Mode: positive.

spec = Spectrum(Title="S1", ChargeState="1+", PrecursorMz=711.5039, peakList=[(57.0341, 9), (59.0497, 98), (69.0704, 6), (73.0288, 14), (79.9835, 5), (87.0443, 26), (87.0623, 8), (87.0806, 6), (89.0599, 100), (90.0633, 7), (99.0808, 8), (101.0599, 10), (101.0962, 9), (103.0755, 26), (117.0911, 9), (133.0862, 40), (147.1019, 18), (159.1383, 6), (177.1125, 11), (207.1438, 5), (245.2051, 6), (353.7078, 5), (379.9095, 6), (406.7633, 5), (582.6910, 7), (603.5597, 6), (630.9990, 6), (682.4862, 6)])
By mass alone: 159.1383 C9H19O2+, 147.1019 C7H15O3+, 133.0862 C6H13O3+, 117.0911 C6H13O2+, 103.0755 C5H11O2+, 101.0962 C6H13O+, 101.0599 C5H9O2+, 99.0808 C6H11O+, 89.0599 C4H9O2+, 87.0806 C5H11O+, 87.0443 C4H7O2+, 73.0288 C3H5O2+, 69.0704 C5H9+, 59.0497 C3H7O+. Possible markers: 133.0862 (polyethylene glycol unit), 89.0599 (polyethylene glycol unit). Candidate ion formulas, none certain: C40H71O10+ (80% of fragment height); C38H72NaO10+ (80% of fragment height). tR 7.2 min.

spec = Spectrum(Title="S2", ChargeState="1+", PrecursorMz=614.4273, peakList=[(57.0704, 7, "C4H9+"), (59.0497, 7, "C3H7O+"), (81.0702, 5, "C6H9+"), (85.1013, 5, "C6H13+"), (89.0598, 17), (91.8917, 6), (93.0699, 3), (101.0599, 3), (103.0756, 5, "C5H11O2+"), (109.1017, 5, "C8H13+"), (123.0442, 100, "C7H7O2+"), (124.0478, 11), (133.0860, 7), (137.0598, 5, "C8H9O2+"), (141.0184, 5, "C6H5O4+"), (147.0444, 15, "C9H7O2+"), (159.0808, 3), (177.1128, 4), (343.2216, 6), (389.3052, 15, "C25H41O3+"), (390.3099, 4), (403.3578, 25, "C27H47O2+"), (404.3615, 5), (416.3273, 4), (421.3689, 6, "C27H49O3+"), (422.3367, 3), (422.3710, 4), (532.4678, 3)])
Tentative composition C33H60NO9+. (p = 0.70). tR 5.9 min.

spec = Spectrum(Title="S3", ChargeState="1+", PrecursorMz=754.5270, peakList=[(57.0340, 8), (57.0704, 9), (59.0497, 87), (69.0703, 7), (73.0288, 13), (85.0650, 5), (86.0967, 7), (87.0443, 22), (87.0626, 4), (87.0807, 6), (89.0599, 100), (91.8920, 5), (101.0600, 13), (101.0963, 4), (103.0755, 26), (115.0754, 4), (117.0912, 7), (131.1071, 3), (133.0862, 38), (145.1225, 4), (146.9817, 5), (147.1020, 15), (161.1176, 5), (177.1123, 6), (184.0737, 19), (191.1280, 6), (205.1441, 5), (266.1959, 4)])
By mass alone: 161.1176 C8H17O3+, 147.1020 C7H15O3+, 133.0862 C6H13O3+, 117.0912 C6H13O2+, 103.0755 C5H11O2+, 101.0600 C5H9O2+, 89.0599 C4H9O2+, 87.0807 C5H11O+, 87.0443 C4H7O2+, 86.0967 C5H12N+, 85.0650 C5H9O+, 73.0288 C3H5O2+, 69.0703 C5H9+, 59.0497 C3H7O+, 57.0704 C4H9+, 57.0340 C3H5O+. Possible markers: 133.0862 (polyethylene glycol unit), 89.0599 (polyethylene glycol unit). tR 7.2 min.

spec = Spectrum(Title="S4", ChargeState="1+", PrecursorMz=626.4290, peakList=[(57.0342, 4), (59.0497, 16, "C3H7O+"), (67.0546, 6, "C5H7+"), (83.0858, 6, "C6H11+"), (87.0443, 7, "C4H7O2+"), (89.0599, 15), (91.8906, 5), (91.8931, 6), (95.0857, 4), (109.1012, 6, "C8H13+"), (111.1170, 7, "C8H15+"), (115.8831, 4), (123.0441, 11, "C7H7O2+"), (133.0861, 6), (135.1172, 4, "C10H15+"), (147.1017, 6, "C7H15O3+"), (151.0755, 100, "C9H11O2+"), (152.0792, 5), (155.0683, 4), (165.0921, 4), (175.0754, 6, "C11H11O2+"), (191.1071, 17, "C12H15O2+"), (191.7839, 4), (205.1223, 8, "C13H17O2+"), (247.0967, 6, "C14H15O4+"), (249.9630, 3), (257.8119, 4), (393.3368, 5, "C25H45O3+")])
C34H60NO9+; most likely C34H56O9 as [M+NH4]+. No structure assigned. A better scan would help confirm this. (p = 0.87). tR 5.7 min.

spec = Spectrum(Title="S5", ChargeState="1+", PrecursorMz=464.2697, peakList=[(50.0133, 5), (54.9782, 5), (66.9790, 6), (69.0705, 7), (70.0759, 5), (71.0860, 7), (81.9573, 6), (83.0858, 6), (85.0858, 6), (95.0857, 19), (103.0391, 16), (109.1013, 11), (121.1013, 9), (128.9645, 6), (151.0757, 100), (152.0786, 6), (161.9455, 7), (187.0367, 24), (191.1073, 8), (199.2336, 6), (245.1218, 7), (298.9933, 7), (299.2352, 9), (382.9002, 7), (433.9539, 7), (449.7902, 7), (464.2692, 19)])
By mass alone: 151.0757 C9H11O2+, 121.1013 C9H13+, 109.1013 C8H13+, 103.0391 C4H7O3+, 95.0857 C7H11+, 83.0858 C6H11+, 71.0860 C5H11+, 69.0705 C5H9+. tR 6.4 min.

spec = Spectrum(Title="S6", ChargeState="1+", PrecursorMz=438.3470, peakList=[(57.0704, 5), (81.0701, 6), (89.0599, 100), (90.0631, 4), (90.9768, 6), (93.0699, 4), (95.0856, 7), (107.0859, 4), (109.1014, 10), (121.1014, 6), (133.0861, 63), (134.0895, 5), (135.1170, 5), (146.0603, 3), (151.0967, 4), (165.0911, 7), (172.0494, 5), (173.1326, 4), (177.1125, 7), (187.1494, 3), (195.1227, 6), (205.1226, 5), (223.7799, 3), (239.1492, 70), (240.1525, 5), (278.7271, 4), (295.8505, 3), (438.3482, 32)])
By mass alone: 135.1170 C10H15+, 133.0861 C6H13O3+, 121.1014 C9H13+, 109.1014 C8H13+, 95.0856 C7H11+, 89.0599 C4H9O2+, 81.0701 C6H9+, 57.0704 C4H9+. Possible markers: 133.0861 (polyethylene glycol unit), 89.0599 (polyethylene glycol unit). tR 6.7 min.

spec = Spectrum(Title="S7", ChargeState="1+", PrecursorMz=447.3085, peakList=[(57.0704, 5, "C4H9+"), (67.0547, 9, "C5H7+"), (72.0811, 4), (81.0702, 7, "C6H9+"), (91.8906, 9), (95.0859, 11, "C7H11+"), (95.8562, 5), (107.0858, 11, "C8H11+"), (109.1013, 9, "C8H13+"), (121.1014, 9, "C9H13+"), (123.1168, 6, "C9H15+"), (125.0957, 7, "C8H13O+"), (133.1012, 8, "C10H13+"), (135.0808, 6, "C9H11O+"), (137.0600, 7, "C8H9O2+"), (143.9810, 5), (145.1017, 7, "C11H13+"), (151.0752, 7, "C9H11O2+"), (161.1326, 7, "C12H17+"), (165.0914, 18, "C10H13O2+"), (219.9738, 6), (248.8295, 6), (430.8272, 6), (447.3088, 100, "precursor")])
Tentative composition C25H44NaO5+. Another ion of the same compound would help confirm this. (p = 0.77). tR 4.8 min.

spec = Spectrum(Title="S8", ChargeState="1+", PrecursorMz=510.3548, peakList=[(57.0704, 7, "C4H9+"), (62.0606, 7, "C2H8NO+"), (69.0703, 8, "C5H9+"), (71.0859, 5, "C5H11+"), (81.0701, 11, "C6H9+"), (83.0857, 6, "C6H11+"), (89.0600, 23), (90.9768, 7), (91.8908, 4), (95.0856, 12, "C7H11+"), (97.1016, 5, "C7H13+"), (98.9843, 18, "H4O4P+"), (104.1073, 7, "C5H14NO+"), (109.1013, 10, "C8H13+"), (121.1013, 7, "C9H13+"), (123.1171, 5, "C9H15+"), (133.0863, 21), (135.1169, 4, "C10H15+"), (142.0265, 21, "C2H9NO4P+"), (142.9388, 100), (153.1562, 4), (155.0106, 29, "C3H8O5P+"), (161.1326, 5, "C12H17+"), (163.1118, 4, "C11H15O+"), (173.0213, 6, "C3H10O6P+"), (173.1330, 4, "C13H17+"), (339.2898, 9, "C21H39O3+"), (369.3348, 25)])
Ion formula C25H53NO7P+; adduct and structure open. A better scan would help confirm this. (p = 0.94). tR 6.1 min.

spec = Spectrum(Title="S9", ChargeState="1+", PrecursorMz=308.2072, peakList=[(55.0548, 21, "C4H7+"), (63.0082, 13, "CH3O3+"), (67.0547, 13, "C5H7+"), (69.0703, 7, "C5H9+"), (71.0859, 9, "C5H11+"), (73.0651, 43, "C4H9O+"), (79.0545, 10, "C6H7+"), (81.0701, 19, "C6H9+"), (83.0858, 9, "C6H11+"), (93.0701, 19, "C7H9+"), (95.0492, 7, "C6H7O+"), (95.0857, 15, "C7H11+"), (97.1013, 7, "C7H13+"), (105.0700, 6, "C8H9+"), (107.0857, 14, "C8H11+"), (109.1015, 9, "C8H13+"), (117.0548, 100, "C5H9O3+"), (118.0582, 6), (119.0857, 8, "C9H11+"), (121.1013, 11, "C9H13+"), (125.0963, 9, "C8H13O+"), (133.1014, 11, "C10H13+"), (135.1172, 9, "C10H15+"), (149.1328, 7, "C11H17+"), (151.1118, 6, "C10H15O+"), (159.1171, 6, "C12H15+"), (179.0552, 33, "C6H11O6+"), (277.2166, 23)])
Tentative composition C14H30NO6+. (p = 0.82). tR 5.4 min.

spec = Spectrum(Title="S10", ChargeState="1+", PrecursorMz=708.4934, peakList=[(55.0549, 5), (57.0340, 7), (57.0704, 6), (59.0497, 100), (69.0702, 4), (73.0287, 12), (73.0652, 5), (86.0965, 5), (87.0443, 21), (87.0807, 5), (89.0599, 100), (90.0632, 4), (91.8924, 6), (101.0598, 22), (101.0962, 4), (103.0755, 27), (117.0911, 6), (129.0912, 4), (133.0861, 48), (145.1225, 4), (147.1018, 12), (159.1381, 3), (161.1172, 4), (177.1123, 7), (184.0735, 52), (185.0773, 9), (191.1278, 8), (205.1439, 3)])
By mass alone: 147.1018 C7H15O3+, 133.0861 C6H13O3+, 117.0911 C6H13O2+, 103.0755 C5H11O2+, 101.0598 C5H9O2+, 89.0599 C4H9O2+, 87.0807 C5H11O+, 87.0443 C4H7O2+, 73.0652 C4H9O+, 73.0287 C3H5O2+, 59.0497 C3H7O+, 57.0704 C4H9+, 57.0340 C3H5O+. Possible markers: 133.0861 (polyethylene glycol unit), 89.0599 (polyethylene glycol unit). tR 7.0 min.

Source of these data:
Source: Mus musculus
Acquired on: Q Exactive
Study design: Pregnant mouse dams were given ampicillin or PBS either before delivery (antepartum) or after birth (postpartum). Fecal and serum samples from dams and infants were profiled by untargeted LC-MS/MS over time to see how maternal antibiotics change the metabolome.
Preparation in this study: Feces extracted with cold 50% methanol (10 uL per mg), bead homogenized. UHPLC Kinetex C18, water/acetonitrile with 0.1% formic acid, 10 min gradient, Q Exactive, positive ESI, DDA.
Method: C18 positive mode DDA Q Exactive
Material: feces
Title: Maternal Infant Mouse Antibiotics
MassIVE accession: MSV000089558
